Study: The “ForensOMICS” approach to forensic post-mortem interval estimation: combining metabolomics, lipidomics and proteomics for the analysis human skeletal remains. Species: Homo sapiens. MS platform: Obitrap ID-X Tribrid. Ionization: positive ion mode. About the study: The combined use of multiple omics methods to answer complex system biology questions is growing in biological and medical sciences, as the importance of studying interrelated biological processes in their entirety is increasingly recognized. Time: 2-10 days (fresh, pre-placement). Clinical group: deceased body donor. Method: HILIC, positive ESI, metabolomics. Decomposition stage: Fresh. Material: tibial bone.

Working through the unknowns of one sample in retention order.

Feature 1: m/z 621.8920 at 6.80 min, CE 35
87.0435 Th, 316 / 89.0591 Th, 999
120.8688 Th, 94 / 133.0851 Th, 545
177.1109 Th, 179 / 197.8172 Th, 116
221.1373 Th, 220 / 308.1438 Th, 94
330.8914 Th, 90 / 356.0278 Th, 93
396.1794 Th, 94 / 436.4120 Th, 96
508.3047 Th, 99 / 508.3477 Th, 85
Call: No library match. No confident formula. The spectrum may be mixed.

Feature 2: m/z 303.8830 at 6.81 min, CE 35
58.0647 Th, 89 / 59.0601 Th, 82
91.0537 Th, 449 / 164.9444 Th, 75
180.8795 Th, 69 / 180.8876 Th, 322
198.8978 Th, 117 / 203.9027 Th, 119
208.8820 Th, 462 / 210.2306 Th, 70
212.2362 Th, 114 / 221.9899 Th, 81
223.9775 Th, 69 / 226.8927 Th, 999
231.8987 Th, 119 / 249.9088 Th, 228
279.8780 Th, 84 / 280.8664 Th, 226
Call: Reads as inorganic or metal-containing ion.

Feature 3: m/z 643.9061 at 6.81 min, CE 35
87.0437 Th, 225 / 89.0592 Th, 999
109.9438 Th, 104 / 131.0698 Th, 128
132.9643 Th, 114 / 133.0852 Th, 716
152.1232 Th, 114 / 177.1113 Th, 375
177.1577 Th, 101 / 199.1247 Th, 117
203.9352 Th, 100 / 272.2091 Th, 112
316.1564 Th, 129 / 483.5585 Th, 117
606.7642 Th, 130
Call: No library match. No confident formula. The spectrum may be mixed.

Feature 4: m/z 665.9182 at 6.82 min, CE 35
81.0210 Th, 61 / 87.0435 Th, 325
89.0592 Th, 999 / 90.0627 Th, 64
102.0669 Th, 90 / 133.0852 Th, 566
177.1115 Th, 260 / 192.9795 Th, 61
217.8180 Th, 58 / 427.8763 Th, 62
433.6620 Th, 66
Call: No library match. No confident formula. The spectrum may be mixed.

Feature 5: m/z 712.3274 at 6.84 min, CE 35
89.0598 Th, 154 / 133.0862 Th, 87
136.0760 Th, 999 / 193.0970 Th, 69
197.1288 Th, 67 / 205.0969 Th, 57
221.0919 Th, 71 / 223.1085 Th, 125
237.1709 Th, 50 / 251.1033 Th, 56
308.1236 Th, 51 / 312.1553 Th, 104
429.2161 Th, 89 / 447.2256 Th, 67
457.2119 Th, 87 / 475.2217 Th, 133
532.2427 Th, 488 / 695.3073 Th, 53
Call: Tentative composition C34H46N7O10+.
Peak formulas, by exact mass: 193.0970: C10H13N2O2+ | 205.0969: C11H13N2O2+ | 223.1085: C14H13N3+• | 251.1033: C13H11N6+ | 308.1236: C15H14N7O+ | 312.1553: C15H18N7O+ | 447.2256: C27H31N2O4+ | 475.2217: C28H31N2O5+

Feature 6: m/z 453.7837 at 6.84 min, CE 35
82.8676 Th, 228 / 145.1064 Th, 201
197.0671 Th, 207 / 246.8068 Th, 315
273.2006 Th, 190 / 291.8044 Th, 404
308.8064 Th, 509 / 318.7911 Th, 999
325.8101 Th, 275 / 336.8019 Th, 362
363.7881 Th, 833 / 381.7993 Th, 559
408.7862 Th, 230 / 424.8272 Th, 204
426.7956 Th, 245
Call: Reads as inorganic or metal-containing ion.

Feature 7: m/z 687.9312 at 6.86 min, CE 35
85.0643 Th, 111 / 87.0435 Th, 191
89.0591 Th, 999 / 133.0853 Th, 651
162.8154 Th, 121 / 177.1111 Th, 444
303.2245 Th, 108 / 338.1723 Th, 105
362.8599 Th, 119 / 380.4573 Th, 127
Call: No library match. No confident formula. The spectrum may be mixed.

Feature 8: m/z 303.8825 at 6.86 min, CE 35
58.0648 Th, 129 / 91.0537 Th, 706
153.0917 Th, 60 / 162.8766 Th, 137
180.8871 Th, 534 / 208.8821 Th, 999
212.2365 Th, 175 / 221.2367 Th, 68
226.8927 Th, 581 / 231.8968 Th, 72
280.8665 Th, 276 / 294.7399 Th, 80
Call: Reads as inorganic or metal-containing ion.

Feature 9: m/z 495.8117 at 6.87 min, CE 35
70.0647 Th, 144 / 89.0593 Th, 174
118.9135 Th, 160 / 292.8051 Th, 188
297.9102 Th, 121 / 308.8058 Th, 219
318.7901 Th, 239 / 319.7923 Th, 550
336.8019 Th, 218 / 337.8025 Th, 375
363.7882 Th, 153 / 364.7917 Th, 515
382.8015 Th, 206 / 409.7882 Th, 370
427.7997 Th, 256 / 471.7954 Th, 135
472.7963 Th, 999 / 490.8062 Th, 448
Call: Reads as inorganic or metal-containing ion.

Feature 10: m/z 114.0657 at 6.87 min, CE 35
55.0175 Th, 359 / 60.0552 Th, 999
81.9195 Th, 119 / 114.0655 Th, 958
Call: Likely formula C4H7N3O ([M+H]+, ion C4H8N3O+).
Peak formulas, by exact mass: 55.0175: C3H3O+ | 114.0655: precursor
Ranked candidates for C4H7N3O [M+H]+: N-(diaminomethylidene)prop-2-enamide, C=CC(=O)N=C(N)N, p=9% | N-methanehydrazonoylprop-2-enamide, C=CC(=O)NC=NN, p=4% | 2-(3-oxoprop-1-enyl)guanidine, NC(N)=NC=CC=O, p=3% | none of these, p=84%

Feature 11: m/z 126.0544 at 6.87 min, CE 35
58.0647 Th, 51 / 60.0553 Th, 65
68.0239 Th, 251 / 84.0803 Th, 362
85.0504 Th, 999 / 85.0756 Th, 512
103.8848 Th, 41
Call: Composition C6H8NO2+; not identified further. This scan alone may not settle the call. Much of the strong signal is not assigned to this ion.

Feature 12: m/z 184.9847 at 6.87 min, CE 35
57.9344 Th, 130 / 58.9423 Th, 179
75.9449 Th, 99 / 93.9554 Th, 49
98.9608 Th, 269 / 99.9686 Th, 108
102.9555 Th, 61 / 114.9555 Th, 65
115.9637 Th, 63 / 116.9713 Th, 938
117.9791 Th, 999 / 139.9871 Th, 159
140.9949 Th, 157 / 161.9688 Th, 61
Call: Reads as inorganic or metal-containing ion.

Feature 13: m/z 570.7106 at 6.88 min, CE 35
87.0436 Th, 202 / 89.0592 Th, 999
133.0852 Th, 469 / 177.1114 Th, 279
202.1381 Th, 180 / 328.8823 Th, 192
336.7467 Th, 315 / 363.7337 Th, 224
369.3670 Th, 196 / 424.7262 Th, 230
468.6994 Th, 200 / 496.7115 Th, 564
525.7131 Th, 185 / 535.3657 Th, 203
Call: Reads as inorganic or metal-containing ion. This scan alone may not settle the call.

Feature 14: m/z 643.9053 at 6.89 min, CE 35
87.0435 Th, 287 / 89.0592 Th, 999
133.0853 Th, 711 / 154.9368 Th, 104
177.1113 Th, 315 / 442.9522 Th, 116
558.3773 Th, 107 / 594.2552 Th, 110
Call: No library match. No confident formula. The spectrum may be mixed.

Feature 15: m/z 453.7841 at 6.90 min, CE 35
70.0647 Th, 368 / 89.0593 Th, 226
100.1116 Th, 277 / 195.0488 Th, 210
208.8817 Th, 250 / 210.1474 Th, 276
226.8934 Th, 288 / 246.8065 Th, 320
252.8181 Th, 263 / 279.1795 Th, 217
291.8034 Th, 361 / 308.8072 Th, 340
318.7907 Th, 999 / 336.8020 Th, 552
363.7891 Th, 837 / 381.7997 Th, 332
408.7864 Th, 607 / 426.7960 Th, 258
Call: Reads as inorganic or metal-containing ion.

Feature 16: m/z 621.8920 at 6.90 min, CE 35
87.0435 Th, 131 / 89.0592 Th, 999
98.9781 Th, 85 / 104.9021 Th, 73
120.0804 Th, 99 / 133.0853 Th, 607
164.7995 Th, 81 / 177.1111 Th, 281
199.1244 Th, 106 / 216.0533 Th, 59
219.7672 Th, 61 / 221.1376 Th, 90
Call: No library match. No confident formula. The spectrum may be mixed.

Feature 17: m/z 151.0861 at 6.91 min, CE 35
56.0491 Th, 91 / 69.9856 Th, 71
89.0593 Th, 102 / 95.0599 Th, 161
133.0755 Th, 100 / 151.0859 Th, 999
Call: Likely formula C8H10N2O ([M+H]+, ion C8H11N2O+).
Peak formulas, by exact mass: 56.0491: C3H6N+ | 95.0599: C5H7N2+ | 133.0755: C8H9N2+ | 151.0859: precursor
Ranked candidates for C8H10N2O [M+H]+: 3-hydroxy-2H,3H,4H-pyrido[1,2-a]pyrimidin-1-ium, OC1CN=C2C=CC=CN2C1, p=17% | Cc1cncc(C2OC2C)n1 (in silico), p=10% | Cc1cnc(C2OC2C)cn1 (in silico), p=3% | none of these, p=70%

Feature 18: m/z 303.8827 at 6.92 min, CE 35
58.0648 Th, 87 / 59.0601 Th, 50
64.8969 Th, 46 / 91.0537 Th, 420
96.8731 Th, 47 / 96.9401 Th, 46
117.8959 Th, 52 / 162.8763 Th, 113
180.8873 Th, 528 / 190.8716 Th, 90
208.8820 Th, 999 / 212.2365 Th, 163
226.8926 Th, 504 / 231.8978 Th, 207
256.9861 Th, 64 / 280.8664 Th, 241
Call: Reads as inorganic or metal-containing ion.

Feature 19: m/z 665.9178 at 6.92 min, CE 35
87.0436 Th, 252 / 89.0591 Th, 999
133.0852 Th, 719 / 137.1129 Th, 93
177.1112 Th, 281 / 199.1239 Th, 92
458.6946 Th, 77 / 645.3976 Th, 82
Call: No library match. No confident formula. The spectrum may be mixed.

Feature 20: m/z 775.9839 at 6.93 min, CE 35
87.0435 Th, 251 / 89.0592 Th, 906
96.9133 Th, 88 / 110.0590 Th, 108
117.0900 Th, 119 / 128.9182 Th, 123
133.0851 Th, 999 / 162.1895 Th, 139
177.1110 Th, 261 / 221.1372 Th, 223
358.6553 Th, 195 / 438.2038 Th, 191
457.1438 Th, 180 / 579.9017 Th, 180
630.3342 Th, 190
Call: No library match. No confident formula. The spectrum may be mixed.

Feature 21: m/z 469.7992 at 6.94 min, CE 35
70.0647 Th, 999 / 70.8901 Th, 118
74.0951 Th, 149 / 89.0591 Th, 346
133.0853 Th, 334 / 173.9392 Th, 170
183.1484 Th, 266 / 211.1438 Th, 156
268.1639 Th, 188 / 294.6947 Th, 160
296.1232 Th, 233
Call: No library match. No confident formula. The spectrum may be mixed.

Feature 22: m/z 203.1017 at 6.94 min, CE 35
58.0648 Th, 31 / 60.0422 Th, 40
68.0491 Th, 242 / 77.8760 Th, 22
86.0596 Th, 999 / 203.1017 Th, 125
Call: [M+H]+ of C8H14N2O4; a weak lead is Hydroxyprolyl-Alanine, CC(NC(=O)C1CC(O)CN1)C(=O)O or something close to it. Likely class: Carboxylic acids and derivatives.
Peak formulas, by exact mass: 68.0491: C4H6N+ | 86.0596: C4H8NO+ | 203.1017: precursor
Ranked candidates for C8H14N2O4 [M+H]+: Hydroxyprolyl-Alanine, CC(NC(=O)C1CC(O)CN1)C(=O)O, p=51% | none of these, p=49%

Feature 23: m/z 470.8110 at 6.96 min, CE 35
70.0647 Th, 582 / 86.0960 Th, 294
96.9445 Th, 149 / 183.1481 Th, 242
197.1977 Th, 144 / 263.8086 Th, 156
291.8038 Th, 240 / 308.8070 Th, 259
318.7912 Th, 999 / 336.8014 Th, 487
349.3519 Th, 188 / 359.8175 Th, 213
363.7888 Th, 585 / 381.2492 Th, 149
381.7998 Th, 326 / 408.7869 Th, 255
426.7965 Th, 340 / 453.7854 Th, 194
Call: Reads as inorganic or metal-containing ion.

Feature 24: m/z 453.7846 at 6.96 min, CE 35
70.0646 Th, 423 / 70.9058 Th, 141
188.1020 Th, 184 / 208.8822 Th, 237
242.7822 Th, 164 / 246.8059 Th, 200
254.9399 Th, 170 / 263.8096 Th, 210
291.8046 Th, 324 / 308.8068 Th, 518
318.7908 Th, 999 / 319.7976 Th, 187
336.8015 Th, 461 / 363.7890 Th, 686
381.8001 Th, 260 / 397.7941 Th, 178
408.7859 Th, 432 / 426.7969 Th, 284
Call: Reads as inorganic or metal-containing ion.

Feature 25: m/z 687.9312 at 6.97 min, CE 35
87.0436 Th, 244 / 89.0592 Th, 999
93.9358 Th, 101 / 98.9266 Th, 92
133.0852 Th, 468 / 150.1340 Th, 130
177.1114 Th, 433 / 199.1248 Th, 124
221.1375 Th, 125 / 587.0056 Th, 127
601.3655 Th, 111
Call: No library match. No confident formula. The spectrum may be mixed.
